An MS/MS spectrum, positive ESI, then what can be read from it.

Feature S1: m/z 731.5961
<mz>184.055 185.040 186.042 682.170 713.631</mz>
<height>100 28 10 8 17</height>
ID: Best ion formula, uncertain: C41H82N2O6P+. What was isolated is the M+2 isotope of that ion. tR 18.6 min.

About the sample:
Species: Homo sapiens
MS platform: LTQ Velos ETD
Sample: material: blood plasma; clinical group: reference population, no known metabolic disease; method: LC-MS/MS lipidomics positive mode
Title: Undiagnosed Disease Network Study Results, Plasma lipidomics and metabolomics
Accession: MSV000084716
